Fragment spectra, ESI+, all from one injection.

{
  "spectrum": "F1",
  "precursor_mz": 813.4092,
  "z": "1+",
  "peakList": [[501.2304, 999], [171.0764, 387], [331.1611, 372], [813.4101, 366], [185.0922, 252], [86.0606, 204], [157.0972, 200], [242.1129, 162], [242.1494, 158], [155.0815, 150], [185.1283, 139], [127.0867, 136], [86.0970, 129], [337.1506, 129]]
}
Fragments with one fitting formula: 171.0764 C7H11N2O3+, 157.0972 C7H13N2O2+, 155.0815 C7H11N2O2+, 127.0867 C6H11N2O+, 86.0970 C5H12N+, 86.0606 C4H8NO+. tR 2.3 min.

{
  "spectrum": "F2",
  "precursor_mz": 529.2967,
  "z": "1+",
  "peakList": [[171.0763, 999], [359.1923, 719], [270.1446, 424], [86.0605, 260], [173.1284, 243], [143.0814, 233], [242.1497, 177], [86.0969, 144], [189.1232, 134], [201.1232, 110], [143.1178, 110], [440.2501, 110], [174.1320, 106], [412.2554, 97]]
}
Likely formula C23H40N6O8 ([M+H]+, ion C23H41N6O8+). tR 2.4 min.
Peaks:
  m/z 440.2501 C20H34N5O6+ loss of C3H7NO2
  m/z 412.2554 C19H34N5O5+
  m/z 359.1923 C15H27N4O6+
  m/z 270.1446 C12H20N3O4+
  m/z 242.1497 C11H20N3O3+
  m/z 201.1232 C9H17N2O3+
  m/z 189.1232 C8H17N2O3+
  m/z 173.1284 C8H17N2O2+
  m/z 171.0763 C7H11N2O3+
  m/z 143.1178 C7H15N2O+
  m/z 143.0814 C6H11N2O2+
  m/z 86.0969 C5H12N+
  m/z 86.0605 C4H8NO+

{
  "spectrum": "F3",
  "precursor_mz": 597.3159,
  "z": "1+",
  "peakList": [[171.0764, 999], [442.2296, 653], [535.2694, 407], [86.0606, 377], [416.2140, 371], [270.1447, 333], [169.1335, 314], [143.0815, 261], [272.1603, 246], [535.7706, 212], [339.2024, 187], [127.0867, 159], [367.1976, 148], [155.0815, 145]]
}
Fragments with one fitting formula: 171.0764 C7H11N2O3+, 155.0815 C7H11N2O2+, 143.0815 C6H11N2O2+, 127.0867 C6H11N2O+, 86.0606 C4H8NO+. tR 2.4 min.

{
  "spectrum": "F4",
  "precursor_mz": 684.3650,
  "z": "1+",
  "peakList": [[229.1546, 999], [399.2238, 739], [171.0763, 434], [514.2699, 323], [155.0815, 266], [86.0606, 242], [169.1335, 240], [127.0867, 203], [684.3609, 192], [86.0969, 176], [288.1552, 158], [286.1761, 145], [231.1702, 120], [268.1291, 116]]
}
Fragments with one fitting formula: 171.0763 C7H11N2O3+, 155.0815 C7H11N2O2+, 127.0867 C6H11N2O+, 86.0969 C5H12N+, 86.0606 C4H8NO+. Commonly read as 86.0969 (leucine or isoleucine immonium), though other structures fit. tR 2.5 min.

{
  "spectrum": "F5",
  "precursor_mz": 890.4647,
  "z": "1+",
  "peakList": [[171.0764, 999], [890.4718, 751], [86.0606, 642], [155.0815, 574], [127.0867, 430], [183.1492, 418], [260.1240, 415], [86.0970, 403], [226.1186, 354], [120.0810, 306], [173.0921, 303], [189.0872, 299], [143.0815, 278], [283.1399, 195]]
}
Fragments with one fitting formula: 173.0921 C7H13N2O3+, 171.0764 C7H11N2O3+, 155.0815 C7H11N2O2+, 143.0815 C6H11N2O2+, 127.0867 C6H11N2O+, 120.0810 C8H10N+, 86.0970 C5H12N+, 86.0606 C4H8NO+. Commonly read as 120.0810 (phenylalanine immonium), 86.0970 (leucine or isoleucine immonium), though other structures fit. tR 2.9 min.

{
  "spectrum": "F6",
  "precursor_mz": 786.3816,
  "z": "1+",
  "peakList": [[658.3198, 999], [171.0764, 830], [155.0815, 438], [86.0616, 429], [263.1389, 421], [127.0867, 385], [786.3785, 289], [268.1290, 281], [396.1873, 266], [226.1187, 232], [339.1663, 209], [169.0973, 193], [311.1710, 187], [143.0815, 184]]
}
Fragments with one fitting formula: 171.0764 C7H11N2O3+, 169.0973 C8H13N2O2+, 155.0815 C7H11N2O2+, 143.0815 C6H11N2O2+, 127.0867 C6H11N2O+. tR 2.9 min.

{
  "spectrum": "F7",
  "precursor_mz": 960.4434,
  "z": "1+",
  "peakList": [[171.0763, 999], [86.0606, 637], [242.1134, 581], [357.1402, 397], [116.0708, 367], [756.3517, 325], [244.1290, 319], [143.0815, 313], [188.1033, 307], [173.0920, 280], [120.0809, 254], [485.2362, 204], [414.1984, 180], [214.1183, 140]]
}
Fragments with one fitting formula: 173.0920 C7H13N2O3+, 171.0763 C7H11N2O3+, 143.0815 C6H11N2O2+, 120.0809 C8H10N+, 116.0708 C5H10NO2+, 86.0606 C4H8NO+. Commonly read as 120.0809 (phenylalanine immonium), though other structures fit. tR 3.0 min.

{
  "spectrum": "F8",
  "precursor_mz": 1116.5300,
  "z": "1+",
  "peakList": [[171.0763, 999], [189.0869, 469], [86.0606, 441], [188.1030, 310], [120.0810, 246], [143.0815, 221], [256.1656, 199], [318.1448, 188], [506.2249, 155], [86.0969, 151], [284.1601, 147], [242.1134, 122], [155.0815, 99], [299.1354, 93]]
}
Fragments with one fitting formula: 171.0763 C7H11N2O3+, 155.0815 C7H11N2O2+, 143.0815 C6H11N2O2+, 120.0810 C8H10N+, 86.0969 C5H12N+, 86.0606 C4H8NO+. Commonly read as 120.0810 (phenylalanine immonium), 86.0969 (leucine or isoleucine immonium), though other structures fit. tR 3.0 min.

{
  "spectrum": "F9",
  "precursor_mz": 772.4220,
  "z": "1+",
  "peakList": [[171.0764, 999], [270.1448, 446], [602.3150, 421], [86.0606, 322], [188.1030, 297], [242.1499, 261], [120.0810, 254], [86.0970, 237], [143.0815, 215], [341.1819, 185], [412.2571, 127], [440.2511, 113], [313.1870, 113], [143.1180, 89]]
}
Likely formula C33H57N9O12 ([M+H]+, ion C33H58N9O12+). tR 3.0 min.
Peaks:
  m/z 270.1448 C12H20N3O4+
  m/z 242.1499 C11H20N3O3+
  m/z 188.1030 C7H14N3O3+
  m/z 171.0764 C7H11N2O3+
  m/z 143.1180 C7H15N2O+
  m/z 143.0815 C6H11N2O2+
  m/z 120.0810 C8H10N+
  m/z 86.0970 C5H12N+
  m/z 86.0606 C4H8NO+

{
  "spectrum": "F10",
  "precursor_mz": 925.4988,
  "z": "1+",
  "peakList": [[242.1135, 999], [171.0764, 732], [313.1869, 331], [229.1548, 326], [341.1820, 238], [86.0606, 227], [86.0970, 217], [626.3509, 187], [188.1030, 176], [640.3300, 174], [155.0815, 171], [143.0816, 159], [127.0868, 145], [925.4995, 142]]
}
Fragments with one fitting formula: 171.0764 C7H11N2O3+, 155.0815 C7H11N2O2+, 143.0816 C6H11N2O2+, 127.0868 C6H11N2O+, 86.0970 C5H12N+, 86.0606 C4H8NO+. Commonly read as 86.0970 (leucine or isoleucine immonium), though other structures fit. tR 3.2 min.

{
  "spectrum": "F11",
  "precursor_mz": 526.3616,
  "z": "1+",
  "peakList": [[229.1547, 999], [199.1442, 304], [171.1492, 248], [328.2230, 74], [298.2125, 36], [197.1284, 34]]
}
Best ion formula, uncertain: C26H48N5O6+. tR 3.3 min.
Peaks:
  m/z 328.2230 C16H30N3O4+
  m/z 229.1547 C11H21N2O3+
  m/z 199.1442 C10H19N2O2+
  m/z 171.1492 C9H19N2O+

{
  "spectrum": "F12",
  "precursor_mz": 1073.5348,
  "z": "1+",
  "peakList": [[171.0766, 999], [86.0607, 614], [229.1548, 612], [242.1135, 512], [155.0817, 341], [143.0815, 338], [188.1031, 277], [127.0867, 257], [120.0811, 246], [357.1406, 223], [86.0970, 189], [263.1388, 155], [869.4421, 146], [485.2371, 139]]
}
Fragments with one fitting formula: 171.0766 C7H11N2O3+, 155.0817 C7H11N2O2+, 143.0815 C6H11N2O2+, 127.0867 C6H11N2O+, 120.0811 C8H10N+, 86.0970 C5H12N+, 86.0607 C4H8NO+. Commonly read as 120.0811 (phenylalanine immonium), 86.0970 (leucine or isoleucine immonium), though other structures fit. tR 3.6 min.

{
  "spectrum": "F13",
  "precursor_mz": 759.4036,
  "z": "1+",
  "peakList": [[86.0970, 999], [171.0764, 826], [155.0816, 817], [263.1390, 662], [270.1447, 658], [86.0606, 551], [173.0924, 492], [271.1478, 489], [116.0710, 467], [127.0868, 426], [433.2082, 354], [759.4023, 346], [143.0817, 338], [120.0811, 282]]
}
Candidate ion formulas, none certain: C35H59N4O14+ 0.08. Fragments with one fitting formula: 173.0924 C7H13N2O3+, 171.0764 C7H11N2O3+, 155.0816 C7H11N2O2+, 143.0817 C6H11N2O2+, 127.0868 C6H11N2O+, 120.0811 C8H10N+, 116.0710 C5H10NO2+, 86.0970 C5H12N+, 86.0606 C4H8NO+. Commonly read as 120.0811 (phenylalanine immonium), 86.0970 (leucine or isoleucine immonium), though other structures fit. tR 3.6 min.

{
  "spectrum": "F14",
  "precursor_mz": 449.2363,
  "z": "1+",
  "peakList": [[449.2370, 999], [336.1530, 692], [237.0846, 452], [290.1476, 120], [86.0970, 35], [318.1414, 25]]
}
Likely formula C20H34N4O6 ([M+Na]+, ion C20H34N4NaO6+). tR 3.7 min.
Peaks:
  m/z 449.2370 C20H34N4NaO6+ (precursor)
  m/z 336.1530 C14H23N3NaO5+
  m/z 290.1476 C13H21N3NaO3+
  m/z 237.0846 C9H14N2NaO4+
  m/z 86.0970 C5H12N+

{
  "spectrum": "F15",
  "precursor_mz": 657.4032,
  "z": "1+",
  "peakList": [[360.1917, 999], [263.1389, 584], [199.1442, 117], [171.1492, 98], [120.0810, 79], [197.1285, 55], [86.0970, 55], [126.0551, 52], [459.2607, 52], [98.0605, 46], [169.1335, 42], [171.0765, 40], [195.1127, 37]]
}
Fragments with one fitting formula: 126.0551 C6H8NO2+, 120.0810 C8H10N+, 86.0970 C5H12N+. tR 3.7 min.

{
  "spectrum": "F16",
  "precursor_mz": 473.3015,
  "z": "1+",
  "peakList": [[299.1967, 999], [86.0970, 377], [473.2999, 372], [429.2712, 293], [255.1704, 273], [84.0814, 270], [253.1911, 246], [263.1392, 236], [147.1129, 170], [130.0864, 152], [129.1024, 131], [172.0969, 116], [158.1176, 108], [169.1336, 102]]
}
Candidate ion formulas, none certain: C27H41N2O5+ 0.55. Assuming C27H41N2O5+: fragment formulas: 299.1967 C15H27N2O4+, 263.1392 C14H19N2O3+, 255.1704 C13H23N2O3+, 253.1911 C14H25N2O2+, 172.0969 C8H14NO3+, 169.1336 C9H17N2O+, 158.1176 C8H16NO2+, 147.1129 C6H15N2O2+, 130.0864 C6H12NO2+, 129.1024 C6H13N2O+, 86.0970 C5H12N+, 84.0814 C5H10N+. tR 3.9 min.

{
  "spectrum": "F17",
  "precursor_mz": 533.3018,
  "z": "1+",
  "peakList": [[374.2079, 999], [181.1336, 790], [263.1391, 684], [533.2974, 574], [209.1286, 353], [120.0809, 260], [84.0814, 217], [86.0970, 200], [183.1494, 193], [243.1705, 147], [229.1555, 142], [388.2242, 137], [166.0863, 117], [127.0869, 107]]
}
Candidate ion formulas, none certain: C32H41N2O5+ 0.81. Top candidate: [M+H]+ of C32H40N2O5. Assuming C32H41N2O5+: main product ions: 263.1391 C14H19N2O3+, 243.1705 C12H23N2O3+, 229.1555 C11H21N2O3+, 209.1286 C11H17N2O2+, 183.1494 C10H19N2O+, 181.1336 C10H17N2O+, 166.0863 C9H12NO2+, 127.0869 C6H11N2O+, 120.0809 C8H10N+, 86.0970 C5H12N+, 84.0814 C5H10N+. tR 4.0 min.

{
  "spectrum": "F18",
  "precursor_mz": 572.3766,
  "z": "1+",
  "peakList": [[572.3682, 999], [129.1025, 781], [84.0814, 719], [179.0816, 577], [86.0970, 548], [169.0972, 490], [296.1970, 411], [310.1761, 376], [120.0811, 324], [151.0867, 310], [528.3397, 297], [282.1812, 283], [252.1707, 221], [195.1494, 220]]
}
Fragments with one fitting formula: 169.0972 C8H13N2O2+, 151.0867 C8H11N2O+, 129.1025 C6H13N2O+, 120.0811 C8H10N+, 86.0970 C5H12N+, 84.0814 C5H10N+. Commonly read as 120.0811 (phenylalanine immonium), 86.0970 (leucine or isoleucine immonium), 84.0814 (lysine or pipecolate immonium), though other structures fit. tR 4.0 min.

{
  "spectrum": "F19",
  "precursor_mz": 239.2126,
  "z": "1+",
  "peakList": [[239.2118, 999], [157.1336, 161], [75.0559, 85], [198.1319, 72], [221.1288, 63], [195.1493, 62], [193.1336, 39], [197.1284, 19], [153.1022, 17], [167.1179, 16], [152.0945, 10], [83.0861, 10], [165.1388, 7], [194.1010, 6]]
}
Fragments with one fitting formula: 167.1179 C9H15N2O+, 157.1336 C8H17N2O+, 153.1022 C8H13N2O+, 83.0861 C6H11+, 75.0559 C2H7N2O+. tR 4.1 min.

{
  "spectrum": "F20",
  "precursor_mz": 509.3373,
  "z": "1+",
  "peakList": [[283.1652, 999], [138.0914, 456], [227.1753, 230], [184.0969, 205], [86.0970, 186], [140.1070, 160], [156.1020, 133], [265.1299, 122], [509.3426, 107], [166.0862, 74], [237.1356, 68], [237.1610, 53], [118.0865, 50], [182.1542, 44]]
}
Candidate ion formulas, none certain: C31H45N2O4+ 0.54. Assuming C31H45N2O4+: fragments: 283.1652 C14H23N2O4+, 237.1610 C13H21N2O2+, 227.1753 C12H23N2O2+, 184.0969 C9H14NO3+, 182.1542 C11H20NO+, 166.0862 C9H12NO2+, 156.1020 C8H14NO2+, 140.1070 C8H14NO+, 138.0914 C8H12NO+, 118.0865 C5H12NO2+, 86.0970 C5H12N+. tR 4.3 min.

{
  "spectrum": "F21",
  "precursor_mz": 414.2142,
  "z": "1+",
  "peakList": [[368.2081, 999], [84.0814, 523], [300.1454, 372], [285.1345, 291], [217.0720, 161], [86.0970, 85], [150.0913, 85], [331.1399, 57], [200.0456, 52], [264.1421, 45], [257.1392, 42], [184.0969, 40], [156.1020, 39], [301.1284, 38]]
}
Mass differences fit CH2O2 to 368.2081. Fragments with one fitting formula: 150.0913 C9H12NO+, 86.0970 C5H12N+, 84.0814 C5H10N+. Commonly read as 84.0814 (lysine or pipecolate immonium), though other structures fit. tR 4.4 min.

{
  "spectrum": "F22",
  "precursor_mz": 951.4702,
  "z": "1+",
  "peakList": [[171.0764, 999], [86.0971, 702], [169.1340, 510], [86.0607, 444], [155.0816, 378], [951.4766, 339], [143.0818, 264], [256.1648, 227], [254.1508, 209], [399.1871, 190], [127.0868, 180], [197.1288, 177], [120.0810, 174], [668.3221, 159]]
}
Fragments with one fitting formula: 171.0764 C7H11N2O3+, 169.1340 C9H17N2O+, 155.0816 C7H11N2O2+, 143.0818 C6H11N2O2+, 127.0868 C6H11N2O+, 120.0810 C8H10N+, 86.0971 C5H12N+, 86.0607 C4H8NO+. Commonly read as 120.0810 (phenylalanine immonium), 86.0971 (leucine or isoleucine immonium), though other structures fit. tR 4.4 min.

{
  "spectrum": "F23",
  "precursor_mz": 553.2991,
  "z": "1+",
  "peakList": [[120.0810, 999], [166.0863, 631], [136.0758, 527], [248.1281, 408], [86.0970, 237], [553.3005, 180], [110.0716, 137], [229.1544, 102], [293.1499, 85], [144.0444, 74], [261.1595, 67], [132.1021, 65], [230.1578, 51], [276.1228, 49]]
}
Fragments with one fitting formula: 136.0758 C8H10NO+, 132.1021 C6H14NO2+, 120.0810 C8H10N+, 86.0970 C5H12N+. Commonly read as 136.0758 (tyrosine immonium), 120.0810 (phenylalanine immonium), 86.0970 (leucine or isoleucine immonium), though other structures fit. tR 4.4 min.

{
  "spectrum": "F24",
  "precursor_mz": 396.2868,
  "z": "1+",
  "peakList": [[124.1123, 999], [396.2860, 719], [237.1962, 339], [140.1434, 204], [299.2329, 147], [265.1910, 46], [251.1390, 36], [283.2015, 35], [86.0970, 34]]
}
Likely formula C21H37N3O4 ([M+H]+, ion C21H38N3O4+). Likely class: Carboxylic acids and derivatives. tR 4.5 min.
Peaks:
  m/z 396.2860 C21H38N3O4+ (precursor)
  m/z 299.2329 C16H31N2O3+ loss of C5H7NO
  m/z 265.1910 C15H25N2O2+
  m/z 237.1962 C14H25N2O+
  m/z 140.1434 C9H18N+
  m/z 124.1123 C8H14N+

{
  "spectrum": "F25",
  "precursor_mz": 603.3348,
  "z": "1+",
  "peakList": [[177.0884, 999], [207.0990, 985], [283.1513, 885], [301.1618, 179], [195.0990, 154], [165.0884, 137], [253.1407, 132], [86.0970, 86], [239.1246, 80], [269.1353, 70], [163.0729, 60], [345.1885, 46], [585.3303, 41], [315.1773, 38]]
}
Fragments with one fitting formula: 86.0970 C5H12N+. tR 4.5 min.

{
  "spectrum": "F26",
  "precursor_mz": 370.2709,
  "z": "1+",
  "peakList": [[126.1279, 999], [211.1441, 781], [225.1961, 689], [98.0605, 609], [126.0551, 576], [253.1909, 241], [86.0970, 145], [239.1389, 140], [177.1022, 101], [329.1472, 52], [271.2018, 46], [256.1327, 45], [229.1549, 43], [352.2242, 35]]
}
Candidate ion formulas, none certain: C19H36N3O4+ 0.22. Fragments with one fitting formula: 126.1279 C8H16N+, 126.0551 C6H8NO2+, 98.0605 C5H8NO+, 86.0970 C5H12N+. tR 4.6 min.

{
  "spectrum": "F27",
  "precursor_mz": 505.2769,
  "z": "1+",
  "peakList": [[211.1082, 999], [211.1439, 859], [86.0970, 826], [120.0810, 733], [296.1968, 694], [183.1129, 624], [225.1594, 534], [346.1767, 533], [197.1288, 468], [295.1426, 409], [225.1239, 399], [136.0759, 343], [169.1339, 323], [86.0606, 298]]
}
Fragments with one fitting formula: 169.1339 C9H17N2O+, 136.0759 C8H10NO+, 120.0810 C8H10N+, 86.0970 C5H12N+, 86.0606 C4H8NO+. Commonly read as 136.0759 (tyrosine immonium), 120.0810 (phenylalanine immonium), 86.0970 (leucine or isoleucine immonium), though other structures fit. tR 4.7 min.

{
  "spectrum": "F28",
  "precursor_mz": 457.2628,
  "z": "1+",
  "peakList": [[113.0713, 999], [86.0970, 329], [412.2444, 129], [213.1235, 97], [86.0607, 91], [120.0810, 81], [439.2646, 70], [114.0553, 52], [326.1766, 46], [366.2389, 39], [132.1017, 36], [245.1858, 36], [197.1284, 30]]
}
Fragments with one fitting formula: 120.0810 C8H10N+, 114.0553 C5H8NO2+, 113.0713 C5H9N2O+, 86.0970 C5H12N+, 86.0607 C4H8NO+. Commonly read as 86.0970 (leucine or isoleucine immonium), though other structures fit. tR 4.7 min.

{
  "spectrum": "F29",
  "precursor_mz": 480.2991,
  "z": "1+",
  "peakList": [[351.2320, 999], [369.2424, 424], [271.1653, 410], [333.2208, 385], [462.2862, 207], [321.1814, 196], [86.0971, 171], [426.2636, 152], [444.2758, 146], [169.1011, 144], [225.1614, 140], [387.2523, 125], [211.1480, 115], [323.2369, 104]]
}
Best ion formula, uncertain: C26H42NO7+. tR 4.8 min.
Chance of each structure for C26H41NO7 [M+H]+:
  CC(CCC(=O)NCC(=O)O)C1CCC2C3C(O)CC4CC(O)CCC4(C)C3C(O)C(=O)C12C (in silico) 0.08
  CC(C=CC(=O)NCC(=O)O)C1CCC2C3C(O)C(O)C4CC(O)CCC4(C)C3CC(O)C12C 0.05
  none of these 0.87
Peaks:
  m/z 462.2862 C26H40NO6+ loss of H2O
  m/z 444.2758 C26H38NO5+ loss of 2 H2O
  m/z 426.2636 C26H36NO4+ loss of 3 H2O
  m/z 387.2523 C24H35O4+ loss of C2H7NO3
  m/z 369.2424 C24H33O3+
  m/z 351.2320 C24H31O2+
  m/z 333.2208 C24H29O+
  m/z 323.2369 C23H31O+
  m/z 211.1480 C16H19+
  m/z 169.1011 C13H13+
  m/z 86.0971 C5H12N+

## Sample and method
Instrument: Q Exactive
Sample metadata: medium: iron-free medium; run type: medium control; extract: PPL SPE, not acidified
Data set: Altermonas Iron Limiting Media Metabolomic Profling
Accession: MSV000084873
